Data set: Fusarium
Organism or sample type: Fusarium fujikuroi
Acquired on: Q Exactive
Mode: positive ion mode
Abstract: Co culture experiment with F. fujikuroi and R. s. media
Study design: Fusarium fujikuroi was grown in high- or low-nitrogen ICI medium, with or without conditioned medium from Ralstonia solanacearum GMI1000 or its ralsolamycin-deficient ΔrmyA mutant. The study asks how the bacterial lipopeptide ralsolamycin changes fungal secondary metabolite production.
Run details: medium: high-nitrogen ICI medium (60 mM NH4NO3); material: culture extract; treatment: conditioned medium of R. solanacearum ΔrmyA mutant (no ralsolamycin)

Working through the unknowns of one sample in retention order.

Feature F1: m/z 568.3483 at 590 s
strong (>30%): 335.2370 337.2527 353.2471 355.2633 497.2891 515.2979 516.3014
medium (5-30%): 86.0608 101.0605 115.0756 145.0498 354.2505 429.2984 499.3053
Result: Tentative composition C30H50NO9+.

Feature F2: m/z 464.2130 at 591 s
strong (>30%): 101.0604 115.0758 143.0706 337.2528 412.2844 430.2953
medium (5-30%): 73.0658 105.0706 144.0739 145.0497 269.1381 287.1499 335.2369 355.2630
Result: Fragments with one fitting formula: 105.0706 C8H9+, 101.0604 C5H9O2+, 73.0658 C4H9O+. No formula scored well. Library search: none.

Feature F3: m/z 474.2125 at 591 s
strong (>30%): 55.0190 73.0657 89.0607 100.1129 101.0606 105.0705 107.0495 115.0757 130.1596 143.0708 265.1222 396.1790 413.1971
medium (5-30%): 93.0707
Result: Tentative composition C25H32NO8+. Estimated probability 0.84.
Peaks: 413.1971: C24H29O6+ (loss of CH3NO2) | 396.1790: C20H28O8+• | 265.1222: C18H17O2+ | 130.1596: C8H20N+ | 115.0757: C6H11O2+ | 107.0495: C7H7O+ | 105.0705: C8H9+ | 101.0606: C5H9O2+ | 100.1129: C6H14N+ | 93.0707: C7H9+ | 89.0607: C4H9O2+ | 73.0657: C4H9O+ | 55.0190: C3H3O+

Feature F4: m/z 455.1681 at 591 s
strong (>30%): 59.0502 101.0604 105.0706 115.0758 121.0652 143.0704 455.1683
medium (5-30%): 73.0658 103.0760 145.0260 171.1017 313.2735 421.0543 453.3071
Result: Tentative composition C23H28NaO8+. Estimated probability 0.51.
Peaks: 455.1683: precursor | 171.1017: C9H15O3+ | 145.0260: C7H6NaO2+ | 121.0652: C8H9O+ | 115.0758: C6H11O2+ | 105.0706: C8H9+ | 103.0760: C5H11O2+ | 101.0604: C5H9O2+ | 73.0658: C4H9O+ | 59.0502: C3H7O+

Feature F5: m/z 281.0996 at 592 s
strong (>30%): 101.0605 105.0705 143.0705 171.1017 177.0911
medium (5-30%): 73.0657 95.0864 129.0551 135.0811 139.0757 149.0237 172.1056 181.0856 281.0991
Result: C12H18NaO6+; most likely C12H18O6 as [M+Na]+. No structure assigned. Estimated probability 0.87.
Peaks: 181.0856: C10H13O3+ | 177.0911: C11H13O2+ | 171.1017: C9H15O3+ | 149.0237: C8H5O3+ | 139.0757: C8H11O2+ | 135.0811: C9H11O+ | 129.0551: C6H9O3+ | 105.0705: C8H9+ | 101.0605: C5H9O2+ | 95.0864: C7H11+ | 73.0657: C4H9O+

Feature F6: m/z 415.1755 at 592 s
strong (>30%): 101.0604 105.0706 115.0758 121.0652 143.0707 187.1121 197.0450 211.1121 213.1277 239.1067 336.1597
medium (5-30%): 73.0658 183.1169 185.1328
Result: C23H27O7+; most likely C23H26O7 as [M+H]+. No structure assigned. Estimated probability 0.82.
Peaks: 336.1597: C18H24O6+• | 239.1067: C16H15O2+ | 213.1277: C15H17O+ | 211.1121: C15H15O+ | 197.0450: C9H9O5+ | 187.1121: C13H15O+ | 185.1328: C14H17+ | 183.1169: C14H15+ | 121.0652: C8H9O+ | 115.0758: C6H11O2+ | 105.0706: C8H9+ | 101.0604: C5H9O2+ | 73.0658: C4H9O+

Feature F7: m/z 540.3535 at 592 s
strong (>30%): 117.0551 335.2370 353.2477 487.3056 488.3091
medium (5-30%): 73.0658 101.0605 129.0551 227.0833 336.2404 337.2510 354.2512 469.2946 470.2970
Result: C29H50NO8+; most likely C29H46O8 as [M+NH4]+. No structure assigned. Estimated probability 0.87.
Peaks: 487.3056: C29H43O6+ (loss of 2 H2O + NH3) | 469.2946: C29H41O5+ (loss of H9NO3) | 129.0551: C6H9O3+ | 117.0551: C5H9O3+ | 101.0605: C5H9O2+ | 73.0658: C4H9O+

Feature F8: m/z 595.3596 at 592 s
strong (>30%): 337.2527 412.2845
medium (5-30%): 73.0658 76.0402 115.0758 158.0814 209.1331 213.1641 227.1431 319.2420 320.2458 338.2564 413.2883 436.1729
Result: Fragments with one fitting formula: 76.0402 C2H6NO2+, 73.0658 C4H9O+. No formula scored well. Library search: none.

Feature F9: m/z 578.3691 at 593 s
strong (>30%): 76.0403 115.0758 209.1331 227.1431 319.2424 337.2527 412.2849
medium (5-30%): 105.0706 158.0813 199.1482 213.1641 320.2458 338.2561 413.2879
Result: C32H52NO8+; most likely C32H51NO8 as [M+H]+. No structure assigned. Estimated probability 0.82.
Peaks: 412.2849: C26H38NO3+ | 337.2527: C24H33O+ | 227.1431: C16H19O+ | 213.1641: C16H21+ | 209.1331: C16H17+ | 199.1482: C15H19+ | 158.0813: C7H12NO3+ | 115.0758: C6H11O2+ | 105.0706: C8H9+ | 76.0403: C2H6NO2+

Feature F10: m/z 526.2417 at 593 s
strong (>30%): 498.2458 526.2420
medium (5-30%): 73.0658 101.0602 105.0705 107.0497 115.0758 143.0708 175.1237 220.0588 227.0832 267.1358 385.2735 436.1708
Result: C27H37NNaO8+; most likely C27H37NO8 as [M+Na]+. No structure assigned. This ion alone may not settle the call. Estimated probability 0.86.
Peaks: 526.2420: precursor | 498.2458: C26H37NNaO7+ (loss of CO) | 385.2735: C25H37O3+ | 267.1358: C16H20NaO2+ | 220.0588: C9H11NNaO4+ | 115.0758: C6H11O2+ | 107.0497: C7H7O+ | 105.0705: C8H9+ | 101.0602: C5H9O2+ | 73.0658: C4H9O+

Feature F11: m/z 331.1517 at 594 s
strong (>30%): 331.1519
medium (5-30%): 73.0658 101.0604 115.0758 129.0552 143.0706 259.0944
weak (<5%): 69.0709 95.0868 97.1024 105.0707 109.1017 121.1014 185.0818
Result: Tentative composition C17H24NaO5+. Estimated probability 0.72.
Peaks: 331.1519: precursor | 259.0944: C13H16NaO4+ (loss of C4H8O) | 185.0818: C9H13O4+ | 129.0552: C6H9O3+ | 121.1014: C9H13+ | 115.0758: C6H11O2+ | 109.1017: C8H13+ | 105.0707: C8H9+ | 101.0604: C5H9O2+ | 97.1024: C7H13+ | 95.0868: C7H11+ | 73.0658: C4H9O+ | 69.0709: C5H9+

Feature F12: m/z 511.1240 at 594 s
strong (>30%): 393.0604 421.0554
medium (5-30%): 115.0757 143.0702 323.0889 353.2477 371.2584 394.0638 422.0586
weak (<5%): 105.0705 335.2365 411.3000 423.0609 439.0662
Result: Candidate ion formulas, none certain: C25H18F3N4O5+ 0.22. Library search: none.

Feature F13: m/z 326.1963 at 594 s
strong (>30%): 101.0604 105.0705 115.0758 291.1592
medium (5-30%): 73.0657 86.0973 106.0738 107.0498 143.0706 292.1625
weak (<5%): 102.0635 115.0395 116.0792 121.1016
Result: C17H28NO5+; most likely C17H24O5 as [M+NH4]+. No structure assigned. Estimated probability 0.73.
Peaks: 291.1592: C17H23O4+ (loss of H2O + NH3) | 115.0758: C6H11O2+ | 107.0498: C7H7O+ | 105.0705: C8H9+ | 101.0604: C5H9O2+ | 73.0657: C4H9O+

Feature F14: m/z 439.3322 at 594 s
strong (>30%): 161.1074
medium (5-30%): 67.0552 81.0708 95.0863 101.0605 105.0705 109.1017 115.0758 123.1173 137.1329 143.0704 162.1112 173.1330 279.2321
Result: Tentative composition C28H43N2O2+. Estimated probability 0.50.
Peaks: 279.2321: C18H31O2+ | 173.1330: C13H17+ | 161.1074: C10H13N2+ | 137.1329: C10H17+ | 123.1173: C9H15+ | 115.0758: C6H11O2+ | 109.1017: C8H13+ | 105.0705: C8H9+ | 101.0605: C5H9O2+ | 95.0863: C7H11+ | 81.0708: C6H9+ | 67.0552: C5H7+

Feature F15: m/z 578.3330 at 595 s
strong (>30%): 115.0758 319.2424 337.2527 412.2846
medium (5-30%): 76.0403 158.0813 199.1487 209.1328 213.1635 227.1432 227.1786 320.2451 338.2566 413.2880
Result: Fragments with one fitting formula: 76.0403 C2H6NO2+. Candidate ion formulas, none certain: C31H48NO9+ 0.34. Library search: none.

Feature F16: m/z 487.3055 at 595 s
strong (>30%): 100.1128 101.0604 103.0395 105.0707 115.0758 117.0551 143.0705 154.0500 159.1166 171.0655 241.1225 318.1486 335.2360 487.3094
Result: Tentative composition C29H43O6+. Estimated probability 0.72.
Peaks: 487.3094: precursor | 318.1486: C18H22O5+• | 241.1225: C16H17O2+ | 171.0655: C8H11O4+ | 159.1166: C12H15+ | 117.0551: C5H9O3+ | 115.0758: C6H11O2+ | 105.0707: C8H9+ | 103.0395: C4H7O3+ | 101.0604: C5H9O2+

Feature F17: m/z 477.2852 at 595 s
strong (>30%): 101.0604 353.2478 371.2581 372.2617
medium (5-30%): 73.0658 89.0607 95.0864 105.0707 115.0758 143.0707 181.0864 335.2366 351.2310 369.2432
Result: Tentative composition C27H41O7+. This ion alone may not settle the call. Estimated probability 0.52.
Peaks: 371.2581: C24H35O3+ | 369.2432: C24H33O3+ | 353.2478: C24H33O2+ | 351.2310: C24H31O2+ | 335.2366: C24H31O+ | 181.0864: C10H13O3+ | 115.0758: C6H11O2+ | 105.0707: C8H9+ | 101.0604: C5H9O2+ | 95.0864: C7H11+ | 73.0658: C4H9O+

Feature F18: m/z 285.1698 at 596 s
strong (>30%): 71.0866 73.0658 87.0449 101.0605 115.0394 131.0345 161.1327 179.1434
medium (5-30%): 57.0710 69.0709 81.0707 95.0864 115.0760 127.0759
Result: C15H25O5+; most likely C15H24O5 as [M+H]+. No structure assigned. Estimated probability 0.76.
Peaks: 179.1434: C12H19O+ | 161.1327: C12H17+ | 131.0345: C5H7O4+ | 127.0759: C7H11O2+ | 115.0760: C6H11O2+ | 115.0394: C5H7O3+ | 101.0605: C5H9O2+ | 95.0864: C7H11+ | 87.0449: C4H7O2+ | 81.0707: C6H9+ | 73.0658: C4H9O+ | 71.0866: C5H11+ | 69.0709: C5H9+ | 57.0710: C4H9+

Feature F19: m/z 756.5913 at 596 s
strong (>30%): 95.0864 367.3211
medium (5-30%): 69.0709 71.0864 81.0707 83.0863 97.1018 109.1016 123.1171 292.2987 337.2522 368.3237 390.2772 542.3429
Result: Probably PE O-38:3, C43H82NO7P, as [M+H]+. Estimated probability 0.89.
Peaks: 390.2772: C20H41NO4P+ | 367.3211: C23H43O3+ | 123.1171: C9H15+ | 109.1016: C8H13+ | 97.1018: C7H13+ | 95.0864: C7H11+ | 83.0863: C6H11+ | 81.0707: C6H9+ | 71.0864: C5H11+ | 69.0709: C5H9+

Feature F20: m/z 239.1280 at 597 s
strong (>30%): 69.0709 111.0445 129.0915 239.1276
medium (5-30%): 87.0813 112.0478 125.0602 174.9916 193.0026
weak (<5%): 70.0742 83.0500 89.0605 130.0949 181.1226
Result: C13H19O4+; most likely C13H18O4 as [M+H]+. No structure assigned. Estimated probability 0.86.
Peaks: 239.1276: precursor | 129.0915: C7H13O2+ | 125.0602: C7H9O2+ | 111.0445: C6H7O2+ | 87.0813: C5H11O+ | 69.0709: C5H9+

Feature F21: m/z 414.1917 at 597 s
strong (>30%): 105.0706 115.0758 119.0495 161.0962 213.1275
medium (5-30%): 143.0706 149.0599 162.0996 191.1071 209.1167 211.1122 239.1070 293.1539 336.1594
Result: C23H28NO6+; most likely C23H27NO6 as [M+H]+. No structure assigned. Estimated probability 0.86.
Peaks: 336.1594: C21H22NO3+ (loss of C2H6O3) | 293.1539: C20H21O2+ | 239.1070: C16H15O2+ | 213.1275: C15H17O+ | 211.1122: C15H15O+ | 191.1071: C12H15O2+ | 161.0962: C11H13O+ | 149.0599: C9H9O2+ | 119.0495: C8H7O+ | 115.0758: C6H11O2+ | 105.0706: C8H9+

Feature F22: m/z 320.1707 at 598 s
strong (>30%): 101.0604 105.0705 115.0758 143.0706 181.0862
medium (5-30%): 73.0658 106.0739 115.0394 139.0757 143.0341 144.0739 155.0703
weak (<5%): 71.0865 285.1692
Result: C14H26NO7+; most likely C14H22O7 as [M+NH4]+. No structure assigned. This scan alone may not settle the call. Estimated probability 0.79.
Peaks: 155.0703: C8H11O3+ | 143.0341: C6H7O4+ | 139.0757: C8H11O2+ | 115.0758: C6H11O2+ | 115.0394: C5H7O3+ | 105.0705: C8H9+ | 101.0604: C5H9O2+ | 73.0658: C4H9O+ | 71.0865: C5H11+

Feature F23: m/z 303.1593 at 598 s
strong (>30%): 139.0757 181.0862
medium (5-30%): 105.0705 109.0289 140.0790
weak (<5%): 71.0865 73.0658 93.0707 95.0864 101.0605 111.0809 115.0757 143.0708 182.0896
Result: C18H23O4+; most likely C18H22O4 as [M+H]+. No structure assigned. Estimated probability 0.75.
Peaks: 181.0862: C10H13O3+ | 139.0757: C8H11O2+ | 109.0289: C6H5O2+ | 105.0705: C8H9+ | 101.0605: C5H9O2+

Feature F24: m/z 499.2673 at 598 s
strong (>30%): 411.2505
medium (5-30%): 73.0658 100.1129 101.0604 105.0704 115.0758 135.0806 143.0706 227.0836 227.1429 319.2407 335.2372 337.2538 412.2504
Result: Fragments with one fitting formula: 105.0704 C8H9+, 101.0604 C5H9O2+, 100.1129 C6H14N+, 73.0658 C4H9O+. No formula scored well. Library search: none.

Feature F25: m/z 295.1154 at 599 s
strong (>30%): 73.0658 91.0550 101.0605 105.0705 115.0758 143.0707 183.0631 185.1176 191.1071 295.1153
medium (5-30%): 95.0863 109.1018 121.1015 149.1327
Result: Tentative composition C13H20NaO6+. This scan alone may not settle the call. Estimated probability 0.64.
Peaks: 295.1153: precursor | 191.1071: C12H15O2+ | 185.1176: C10H17O3+ | 183.0631: C7H12NaO4+ | 149.1327: C11H17+ | 121.1015: C9H13+ | 115.0758: C6H11O2+ | 109.1018: C8H13+ | 105.0705: C8H9+ | 101.0605: C5H9O2+ | 95.0863: C7H11+ | 91.0550: C7H7+ | 73.0658: C4H9O+

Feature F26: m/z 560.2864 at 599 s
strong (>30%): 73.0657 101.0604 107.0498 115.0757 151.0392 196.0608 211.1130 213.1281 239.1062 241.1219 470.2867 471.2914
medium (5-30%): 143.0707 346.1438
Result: Candidate ion formulas, none certain: C31H43KN3O4+ 0.56. The first would be C31H43N3O4 as [M+K]+. If C31H43KN3O4+: fragment formulas: 470.2867 C30H41KNO+, 213.1281 C15H17O+, 211.1130 C15H15O+, 196.0608 C9H10NO4+, 151.0392 C8H7O3+, 115.0757 C6H11O2+, 107.0498 C7H7O+, 101.0604 C5H9O2+, 73.0657 C4H9O+. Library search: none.

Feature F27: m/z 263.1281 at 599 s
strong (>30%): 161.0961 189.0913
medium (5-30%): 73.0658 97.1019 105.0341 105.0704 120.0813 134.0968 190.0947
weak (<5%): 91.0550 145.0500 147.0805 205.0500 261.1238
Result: C15H19O4+; most likely C15H18O4 as [M+H]+. No structure assigned. Estimated probability 0.85.
Peaks: 205.0500: C11H9O4+ (loss of C4H10) | 189.0913: C12H13O2+ (loss of C3H6O2) | 161.0961: C11H13O+ | 147.0805: C10H11O+ | 105.0704: C8H9+ | 105.0341: C7H5O+ | 97.1019: C7H13+ | 73.0658: C4H9O+

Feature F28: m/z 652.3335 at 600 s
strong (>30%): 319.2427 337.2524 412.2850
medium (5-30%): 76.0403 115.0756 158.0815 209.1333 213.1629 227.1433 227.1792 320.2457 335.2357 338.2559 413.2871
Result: Fragments with one fitting formula: 76.0403 C2H6NO2+. Candidate ion formulas, none certain: C33H50NO12+ 0.37. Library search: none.

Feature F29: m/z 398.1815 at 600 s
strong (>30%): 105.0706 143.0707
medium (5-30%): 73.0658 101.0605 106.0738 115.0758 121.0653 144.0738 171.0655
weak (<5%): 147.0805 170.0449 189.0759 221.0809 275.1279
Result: Candidate ion formulas, none certain: C19H28NO8+ 0.57. The first would be C19H24O8 as [M+NH4]+. If C19H28NO8+: main product ions: 275.1279 C16H19O4+, 171.0655 C8H11O4+, 121.0653 C8H9O+, 115.0758 C6H11O2+, 105.0706 C8H9+, 101.0605 C5H9O2+, 73.0658 C4H9O+. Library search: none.
